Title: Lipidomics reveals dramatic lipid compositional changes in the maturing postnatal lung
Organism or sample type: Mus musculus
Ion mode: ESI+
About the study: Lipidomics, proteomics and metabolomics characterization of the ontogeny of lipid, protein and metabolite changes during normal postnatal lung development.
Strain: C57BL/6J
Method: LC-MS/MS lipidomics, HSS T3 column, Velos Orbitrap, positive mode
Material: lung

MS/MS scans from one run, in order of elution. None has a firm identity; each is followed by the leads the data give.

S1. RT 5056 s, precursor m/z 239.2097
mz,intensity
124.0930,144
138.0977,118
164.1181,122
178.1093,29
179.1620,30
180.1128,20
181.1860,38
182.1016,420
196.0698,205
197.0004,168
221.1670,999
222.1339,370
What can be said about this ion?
Ion formula C14H27N2O+; adduct and structure open. A better scan would help confirm this. Much of the strong signal is not assigned to this ion.

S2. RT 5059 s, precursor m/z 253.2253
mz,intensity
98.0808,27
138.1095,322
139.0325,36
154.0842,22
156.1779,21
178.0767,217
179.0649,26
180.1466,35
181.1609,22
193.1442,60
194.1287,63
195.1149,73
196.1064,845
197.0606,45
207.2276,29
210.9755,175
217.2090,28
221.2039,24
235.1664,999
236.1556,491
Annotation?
Ion formula C15H29N2O+; adduct and structure open. A better scan would help confirm this. Much of the strong signal is not assigned to this ion.

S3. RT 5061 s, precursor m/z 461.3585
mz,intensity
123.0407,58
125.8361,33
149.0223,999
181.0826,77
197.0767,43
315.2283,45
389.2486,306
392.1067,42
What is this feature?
C29H49O4+; most likely C29H48O4 as [M+H]+. No structure assigned. Estimated probability 0.79.
Chance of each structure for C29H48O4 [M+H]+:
1-O-decyl 2-O-undecyl benzene-1,2-dicarboxylate, CCCCCCCCCCCOC(=O)c1ccccc1C(=O)OCCCCCCCCCC: 0.20
2-henicosoxycarbonylbenzoic acid, CCCCCCCCCCCCCCCCCCCCCOC(=O)c1ccccc1C(=O)O: 0.07
other: 0.73
Annotated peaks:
149.0223 = C8H5O3+

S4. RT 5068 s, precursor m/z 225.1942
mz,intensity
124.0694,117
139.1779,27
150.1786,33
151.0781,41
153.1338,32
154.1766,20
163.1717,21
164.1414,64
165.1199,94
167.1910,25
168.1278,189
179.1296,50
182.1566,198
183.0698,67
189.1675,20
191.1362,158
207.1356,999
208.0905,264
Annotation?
Ion formula C13H25N2O+; adduct and structure open. A better scan would help confirm this. Much of the strong signal is not assigned to this ion.

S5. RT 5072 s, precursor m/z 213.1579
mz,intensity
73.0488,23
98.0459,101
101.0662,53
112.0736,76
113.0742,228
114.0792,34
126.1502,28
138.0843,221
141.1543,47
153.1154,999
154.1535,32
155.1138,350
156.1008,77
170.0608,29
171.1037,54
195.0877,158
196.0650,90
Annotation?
Tentative composition C11H21N2O2+.

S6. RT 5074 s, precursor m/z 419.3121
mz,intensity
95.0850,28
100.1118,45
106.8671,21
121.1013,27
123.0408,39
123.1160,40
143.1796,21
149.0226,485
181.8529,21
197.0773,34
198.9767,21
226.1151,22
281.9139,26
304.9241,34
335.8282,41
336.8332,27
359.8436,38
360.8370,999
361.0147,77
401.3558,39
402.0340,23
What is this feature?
C26H43O4+; most likely C26H42O4 as [M+H]+. No structure assigned. Much of the strong signal is not assigned to this ion.

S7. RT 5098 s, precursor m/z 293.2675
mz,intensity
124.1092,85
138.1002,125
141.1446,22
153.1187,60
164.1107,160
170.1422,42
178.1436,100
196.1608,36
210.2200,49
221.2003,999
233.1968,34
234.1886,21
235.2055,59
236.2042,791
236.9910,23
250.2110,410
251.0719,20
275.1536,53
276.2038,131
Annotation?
Ion formula C17H33N4+; adduct and structure open. A better scan would help confirm this. Much of the strong signal is not assigned to this ion.

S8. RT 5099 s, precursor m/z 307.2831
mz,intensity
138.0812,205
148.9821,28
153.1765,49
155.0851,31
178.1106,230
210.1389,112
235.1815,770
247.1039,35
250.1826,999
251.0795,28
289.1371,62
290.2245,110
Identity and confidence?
Ion formula C18H35N4+; adduct and structure open. A better scan would help confirm this. Much of the strong signal is not assigned to this ion.

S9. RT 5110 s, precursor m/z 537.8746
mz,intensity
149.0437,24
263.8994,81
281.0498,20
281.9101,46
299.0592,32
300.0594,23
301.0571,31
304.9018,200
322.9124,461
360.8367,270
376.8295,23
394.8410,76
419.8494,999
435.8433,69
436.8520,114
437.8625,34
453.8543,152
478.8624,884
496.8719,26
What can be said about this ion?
Likely inorganic or metal-containing ion. Estimated probability 0.80.

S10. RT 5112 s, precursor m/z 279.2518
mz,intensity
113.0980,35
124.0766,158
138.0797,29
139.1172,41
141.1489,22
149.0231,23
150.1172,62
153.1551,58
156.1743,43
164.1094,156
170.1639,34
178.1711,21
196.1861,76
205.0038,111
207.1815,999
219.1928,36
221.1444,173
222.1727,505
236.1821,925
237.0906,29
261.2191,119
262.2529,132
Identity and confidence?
Tentative composition C16H31N4+. A better scan would help confirm this. Much of the strong signal is not assigned to this ion.

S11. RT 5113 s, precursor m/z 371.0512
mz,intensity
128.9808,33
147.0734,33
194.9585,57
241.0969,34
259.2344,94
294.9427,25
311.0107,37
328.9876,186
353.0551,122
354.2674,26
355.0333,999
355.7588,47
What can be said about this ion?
Likely metal adduct ion. A better scan would help confirm this. Estimated probability 0.76.

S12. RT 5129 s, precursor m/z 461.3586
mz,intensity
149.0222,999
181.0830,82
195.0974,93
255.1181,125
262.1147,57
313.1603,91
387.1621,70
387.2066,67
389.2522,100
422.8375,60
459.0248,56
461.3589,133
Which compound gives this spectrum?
C29H49O4+; most likely C29H48O4 as [M+H]+. No structure assigned. Estimated probability 0.79.
Chance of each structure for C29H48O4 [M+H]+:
1-O-decyl 2-O-undecyl benzene-1,2-dicarboxylate, CCCCCCCCCCCOC(=O)c1ccccc1C(=O)OCCCCCCCCCC: 0.20
2-henicosoxycarbonylbenzoic acid, CCCCCCCCCCCCCCCCCCCCCOC(=O)c1ccccc1C(=O)O: 0.07
other: 0.73
Annotated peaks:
149.0222 = C8H5O3+
461.3589 = C29H49O4+ (precursor)

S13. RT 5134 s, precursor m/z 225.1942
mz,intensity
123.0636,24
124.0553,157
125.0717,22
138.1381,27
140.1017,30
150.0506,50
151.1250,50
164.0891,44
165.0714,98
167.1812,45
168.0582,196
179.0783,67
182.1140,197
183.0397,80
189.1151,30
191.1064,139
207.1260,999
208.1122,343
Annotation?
Ion formula C13H25N2O+; adduct and structure open. A better scan would help confirm this. Much of the strong signal is not assigned to this ion.

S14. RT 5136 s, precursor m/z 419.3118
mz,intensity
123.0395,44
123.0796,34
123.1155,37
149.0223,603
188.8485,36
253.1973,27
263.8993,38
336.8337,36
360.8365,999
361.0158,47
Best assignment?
C26H43O4+; most likely C26H42O4 as [M+H]+. No structure assigned. Much of the strong signal is not assigned to this ion.

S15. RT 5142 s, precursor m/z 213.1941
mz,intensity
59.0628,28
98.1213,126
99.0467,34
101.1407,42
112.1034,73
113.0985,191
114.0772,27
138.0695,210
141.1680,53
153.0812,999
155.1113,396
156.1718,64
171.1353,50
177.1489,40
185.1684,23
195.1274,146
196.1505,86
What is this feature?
Tentative composition C12H25N2O+. A better scan would help confirm this. Much of the strong signal is not assigned to this ion.
